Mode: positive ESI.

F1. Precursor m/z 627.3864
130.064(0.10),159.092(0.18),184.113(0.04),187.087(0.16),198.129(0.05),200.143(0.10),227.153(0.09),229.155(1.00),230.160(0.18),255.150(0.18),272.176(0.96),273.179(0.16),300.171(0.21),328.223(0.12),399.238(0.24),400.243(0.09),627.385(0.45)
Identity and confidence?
C33H51N6O6+; most likely C33H50N6O6 as [M+H]+. No structure assigned. Likely class: Polypeptides. This scan alone may not settle the call. Estimated probability 0.85. Observed at 264 s.
Peaks: 130.064 C9H8N+; 159.092 C10H11N2+; 184.113 C13H14N+; 187.087 C11H11N2O+; 198.129 C14H16N+; 200.143 C14H18N+; 229.155 C11H21N2O3+; 255.150 C16H19N2O+; 272.176 C16H22N3O+; 300.171 C17H22N3O2+; 328.223 C16H30N3O4+; 399.238 C22H31N4O3+; 627.385 precursor

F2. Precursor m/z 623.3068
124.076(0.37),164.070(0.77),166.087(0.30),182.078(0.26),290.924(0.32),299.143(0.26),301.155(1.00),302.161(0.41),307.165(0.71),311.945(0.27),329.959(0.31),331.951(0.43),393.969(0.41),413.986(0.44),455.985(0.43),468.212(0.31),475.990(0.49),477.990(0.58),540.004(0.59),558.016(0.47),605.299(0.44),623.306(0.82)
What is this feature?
Neutral losses: H2O to 605.299. Fragments with one fitting formula: 166.087 C9H12NO2+, 124.076 C7H10NO+. Observed at 271 s.

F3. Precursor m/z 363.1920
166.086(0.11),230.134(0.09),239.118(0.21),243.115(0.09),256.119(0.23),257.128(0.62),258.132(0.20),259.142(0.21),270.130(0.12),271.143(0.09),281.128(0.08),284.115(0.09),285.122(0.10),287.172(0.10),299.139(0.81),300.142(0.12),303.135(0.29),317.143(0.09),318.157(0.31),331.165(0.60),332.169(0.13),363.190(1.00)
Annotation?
Best ion formula, uncertain: C19H27N2O5+. Estimated probability 0.65. Observed at 277 s.
Peaks: 166.086 C9H12NO2+; 256.119 C12H18NO5+; 257.128 C15H17N2O2+; 271.143 C16H19N2O2+; 281.128 C17H17N2O2+; 284.115 C16H16N2O3+•; 285.122 C16H17N2O3+; 299.139 C17H19N2O3+; 303.135 C16H19N2O4+; 318.157 C17H22N2O4+•; 331.165 C18H23N2O4+; 363.190 precursor

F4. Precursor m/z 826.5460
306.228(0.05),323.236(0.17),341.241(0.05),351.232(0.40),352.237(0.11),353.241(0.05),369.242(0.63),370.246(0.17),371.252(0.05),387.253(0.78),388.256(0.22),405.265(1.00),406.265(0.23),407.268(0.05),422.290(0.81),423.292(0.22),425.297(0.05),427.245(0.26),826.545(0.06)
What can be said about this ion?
[2M+NH4]+ of C24H36O5; probably 3a-7,12-diketo-cholanic-acid, CC(CCC(=O)O)C1CCC2C3C(=O)CC4CC(O)CCC4(C)C3CC(=O)C12C or a near isomer. Likely class: Steroids and steroid derivatives. Another ion of the same compound would help confirm this. Estimated probability 0.70. Observed at 286 s.
Peaks: 306.228 C15H32NO5+; 323.236 C23H31O+; 351.232 C24H31O2+; 369.242 C24H33O3+; 387.253 C24H35O4+; 405.265 C24H37O5+; 406.265 C31H34+•; 422.290 C24H40NO5+; 427.245 C33H31+; 826.545 precursor

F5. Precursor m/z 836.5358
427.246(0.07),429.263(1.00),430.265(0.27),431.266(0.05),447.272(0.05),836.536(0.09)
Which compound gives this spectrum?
Ion formula C48H76NaO10+; adduct and structure open. The selected precursor is its M+1 isotope peak. Estimated probability 0.98. Observed at 297 s.

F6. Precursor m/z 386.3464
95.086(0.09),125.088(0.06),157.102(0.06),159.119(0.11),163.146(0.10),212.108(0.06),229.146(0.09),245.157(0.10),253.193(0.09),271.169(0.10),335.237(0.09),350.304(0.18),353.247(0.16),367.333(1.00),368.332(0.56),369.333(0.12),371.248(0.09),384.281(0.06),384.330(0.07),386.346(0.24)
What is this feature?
Best ion formula, uncertain: C22H45N2O3+. The selected precursor is its M+1 isotope peak. Estimated probability 0.53. Observed at 307 s.

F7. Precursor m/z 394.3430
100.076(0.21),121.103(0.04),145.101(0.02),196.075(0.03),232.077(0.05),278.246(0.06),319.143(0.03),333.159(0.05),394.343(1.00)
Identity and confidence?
Best ion formula, uncertain: C23H44N3O2+. Observed at 308 s.

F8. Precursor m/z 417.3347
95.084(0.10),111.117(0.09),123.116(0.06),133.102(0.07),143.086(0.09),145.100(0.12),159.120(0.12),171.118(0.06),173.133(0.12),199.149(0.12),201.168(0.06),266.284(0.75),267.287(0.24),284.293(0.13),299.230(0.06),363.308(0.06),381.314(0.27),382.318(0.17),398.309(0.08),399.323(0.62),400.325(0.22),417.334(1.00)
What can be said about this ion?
Best ion formula, uncertain: C27H45O3+. Observed at 315 s.

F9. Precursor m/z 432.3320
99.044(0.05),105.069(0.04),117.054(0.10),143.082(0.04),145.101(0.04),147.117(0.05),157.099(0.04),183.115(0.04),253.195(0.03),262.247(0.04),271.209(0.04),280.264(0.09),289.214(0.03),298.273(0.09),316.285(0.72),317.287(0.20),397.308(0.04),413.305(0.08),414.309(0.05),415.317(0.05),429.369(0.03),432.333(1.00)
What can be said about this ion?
Best ion formula, uncertain: C23H46NO6+. The call may need more than this one scan. Estimated probability 0.58. Observed at 323 s.
Peaks: 99.044 C5H7O2+; 105.069 C8H9+; 117.054 C5H9O3+; 145.101 C11H13+; 147.117 C11H15+; 280.264 C18H34NO+; 298.273 C18H36NO2+; 316.285 C18H38NO3+; 432.333 precursor

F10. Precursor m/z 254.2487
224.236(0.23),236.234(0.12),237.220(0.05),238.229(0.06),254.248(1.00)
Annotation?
Best ion formula, uncertain: C16H32NO+. Estimated probability 0.78. Observed at 324 s.
Peaks: 224.236 C15H30N+; 254.248 precursor

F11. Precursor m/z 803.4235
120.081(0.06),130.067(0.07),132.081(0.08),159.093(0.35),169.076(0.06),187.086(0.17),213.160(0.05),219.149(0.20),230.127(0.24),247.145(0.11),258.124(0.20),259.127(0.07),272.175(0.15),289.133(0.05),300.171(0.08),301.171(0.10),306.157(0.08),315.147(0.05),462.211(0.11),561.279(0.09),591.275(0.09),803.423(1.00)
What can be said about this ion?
Best ion formula, uncertain: C45H55N8O6+. Estimated probability 0.54. Observed at 324 s.
Peaks: 120.081 C8H10N+; 132.081 C9H10N+; 169.076 C11H9N2+; 187.086 C11H11N2O+; 213.160 C11H21N2O2+; 219.149 C13H19N2O+; 247.145 C14H19N2O2+; 258.124 C14H16N3O2+; 272.175 C16H22N3O+; 289.133 C19H17N2O+; 300.171 C17H22N3O2+; 301.171 C21H21N2+; 306.157 C14H20N5O3+; 803.423 precursor

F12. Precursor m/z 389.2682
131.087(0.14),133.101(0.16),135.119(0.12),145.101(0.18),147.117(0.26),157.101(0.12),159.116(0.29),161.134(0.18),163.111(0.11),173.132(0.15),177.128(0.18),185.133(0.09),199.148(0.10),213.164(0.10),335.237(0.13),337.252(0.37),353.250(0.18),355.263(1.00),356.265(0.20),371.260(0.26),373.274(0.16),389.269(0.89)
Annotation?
Ion formula C24H37O4+; adduct and structure open. Observed at 326 s.

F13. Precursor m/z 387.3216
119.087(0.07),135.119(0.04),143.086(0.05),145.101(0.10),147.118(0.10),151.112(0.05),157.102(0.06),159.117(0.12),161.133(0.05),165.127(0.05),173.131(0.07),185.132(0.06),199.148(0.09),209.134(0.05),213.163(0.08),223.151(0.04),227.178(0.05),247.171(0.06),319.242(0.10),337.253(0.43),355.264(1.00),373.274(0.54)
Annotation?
Fragments with one fitting formula: 159.117 C12H15+, 157.102 C12H13+, 147.118 C11H15+, 145.101 C11H13+. Observed at 332 s.

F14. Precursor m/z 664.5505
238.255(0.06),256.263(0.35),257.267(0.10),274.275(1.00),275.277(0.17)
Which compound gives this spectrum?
Best ion formula, uncertain: C40H74NO6+. Estimated probability 0.50. Observed at 334 s.
Peaks: 238.255 C16H32N+; 256.263 C16H34NO+; 274.275 C16H36NO2+

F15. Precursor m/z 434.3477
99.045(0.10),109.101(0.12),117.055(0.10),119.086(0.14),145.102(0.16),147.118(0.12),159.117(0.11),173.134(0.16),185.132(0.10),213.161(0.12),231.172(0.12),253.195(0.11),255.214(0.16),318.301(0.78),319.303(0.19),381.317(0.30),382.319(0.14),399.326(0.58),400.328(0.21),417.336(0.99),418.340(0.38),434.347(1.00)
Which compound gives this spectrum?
Fragments with one fitting formula: 159.117 C12H15+, 145.102 C11H13+, 119.086 C9H11+, 117.055 C5H9O3+, 109.101 C8H13+. Observed at 336 s.

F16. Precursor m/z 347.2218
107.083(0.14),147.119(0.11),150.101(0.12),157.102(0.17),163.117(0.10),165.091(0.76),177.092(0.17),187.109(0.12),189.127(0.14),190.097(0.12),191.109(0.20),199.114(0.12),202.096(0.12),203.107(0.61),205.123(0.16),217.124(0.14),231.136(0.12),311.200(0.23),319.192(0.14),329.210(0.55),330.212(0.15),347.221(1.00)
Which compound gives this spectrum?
C21H31O4+; most likely C21H30O4 as [M+H]+. No structure assigned. Estimated probability 0.89. Observed at 343 s.
Peaks: 157.102 C12H13+; 165.091 C10H13O2+; 177.092 C11H13O2+; 189.127 C13H17O+; 203.107 C13H15O2+; 205.123 C13H17O2+; 311.200 C21H27O2+; 319.192 C19H27O4+; 329.210 C21H29O3+; 347.221 precursor
Structure candidates for C21H30O4 [M+H]+, most likely first: Cc1c(C)c2c(c(C)c1O)C=CC(C)(CCCC(C)CCC(=O)O)O2 (in silico), p=0.13; other, p=0.87

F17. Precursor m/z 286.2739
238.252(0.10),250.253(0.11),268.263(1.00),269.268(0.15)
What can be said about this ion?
[M+H]+ of C17H35NO2; a weak lead is 1-aminoheptadec-3-ene-1,2-diol, CCCCCCCCCCCCCC=CC(O)C(N)O or something close to it. Estimated probability 0.52. Observed at 343 s.
Peaks: 238.252 C16H32N+; 250.253 C17H32N+; 268.263 C17H34NO+

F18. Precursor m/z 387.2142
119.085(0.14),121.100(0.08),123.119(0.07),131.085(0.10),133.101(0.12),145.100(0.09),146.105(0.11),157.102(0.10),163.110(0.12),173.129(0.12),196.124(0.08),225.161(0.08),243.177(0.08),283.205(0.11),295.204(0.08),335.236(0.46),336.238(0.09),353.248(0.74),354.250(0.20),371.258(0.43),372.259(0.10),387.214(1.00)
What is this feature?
Best ion formula, uncertain: C21H32NaO5+. Some main peaks are unassigned, so the spectrum may be mixed. Observed at 344 s.

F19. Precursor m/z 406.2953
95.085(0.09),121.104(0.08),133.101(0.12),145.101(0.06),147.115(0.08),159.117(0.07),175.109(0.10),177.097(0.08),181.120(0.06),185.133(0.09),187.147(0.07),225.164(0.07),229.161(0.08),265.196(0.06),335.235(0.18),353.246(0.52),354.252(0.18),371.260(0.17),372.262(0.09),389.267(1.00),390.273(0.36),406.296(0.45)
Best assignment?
C24H40NO4+; most likely C24H36O4 as [M+NH4]+. No structure assigned. Likely class: Steroids and steroid derivatives. This scan alone may not settle the call. Estimated probability 0.92. Observed at 346 s.
Peaks: 95.085 C7H11+; 133.101 C10H13+; 145.101 C11H13+; 159.117 C12H15+; 185.133 C14H17+; 353.246 C24H33O2+; 371.260 C24H35O3+; 389.267 C24H37O4+; 406.296 precursor
Structure candidates for C24H36O4 [M+NH4]+, most likely first: 3,12-Diketocholanic acid, CC(CCC(=O)O)C1CCC2C3CCC4CC(=O)CCC4(C)C3CC(=O)C12C, p=0.36; 3,7-Diketocholanic acid, CC(CCC(=O)O)C1CCC2C3C(=O)CC4CC(=O)CCC4(C)C3CCC12C, p=0.03; other, p=0.61

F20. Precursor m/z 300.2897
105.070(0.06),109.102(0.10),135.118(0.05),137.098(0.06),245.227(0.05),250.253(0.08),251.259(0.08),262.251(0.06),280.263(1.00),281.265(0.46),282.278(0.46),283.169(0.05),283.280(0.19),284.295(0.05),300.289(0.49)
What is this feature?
Ion formula C18H38NO2+; adduct and structure open. Observed at 351 s.

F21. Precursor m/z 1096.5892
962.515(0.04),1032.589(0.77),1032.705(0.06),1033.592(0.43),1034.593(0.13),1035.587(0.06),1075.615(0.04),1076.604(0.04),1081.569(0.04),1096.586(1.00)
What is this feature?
[M+Na]+ of C56H83N9O10S; a weak lead is CCC(C)C1N=C(O)C(CC(C)C)N=C(O)C(CC[S+](C)[O-])N=C(O)C(C(C)CC)N=C(O)C(C(C)C)N=C(O)C(Cc2ccccc2)N=C(O)C(Cc2ccccc2)N=C(O)C2CCCN2C(=O)C2CCCN2C1=O or something close to it. Likely class: Carboxylic acids and derivatives. Estimated probability 0.51. Observed at 352 s.
Peaks: 1035.587 C55H80N8NaO10+; 1096.586 precursor
Structure candidates for C56H83N9O10S [M+Na]+, most likely first: CCC(C)C1N=C(O)C(CC(C)C)N=C(O)C(CC[S+](C)[O-])N=C(O)C(C(C)CC)N=C(O)C(C(C)C)N=C(O)C(Cc2ccccc2)N=C(O)C(Cc2ccccc2)N=C(O)C2CCCN2C(=O)C2CCCN2C1=O, p=0.26; Cyclolinopeptide C, CCC(C)C1NC(=O)C(CC[S+](C)[O-])NC(=O)C(C(C)CC)NC(=O)C(C(C)C)NC(=O)C(Cc2ccccc2)NC(=O)C(Cc2ccccc2)NC(=O)C2CCCN2C(=O)C2CCCN2C(=O)C(C(C)CC)NC1=O, p=0.14; other, p=0.60

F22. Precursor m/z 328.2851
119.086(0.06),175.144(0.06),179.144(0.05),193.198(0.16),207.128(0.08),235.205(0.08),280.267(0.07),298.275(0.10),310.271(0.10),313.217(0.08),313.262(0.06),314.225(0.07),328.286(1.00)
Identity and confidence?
Best ion formula, uncertain: C19H38NO3+. Observed at 353 s.

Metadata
Organism or sample type: Homo sapiens
Acquired on: maXis
Study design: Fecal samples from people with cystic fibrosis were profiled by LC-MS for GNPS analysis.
Material: feces
Clinical group: cystic fibrosis
Study: CF Fecal study
MassIVE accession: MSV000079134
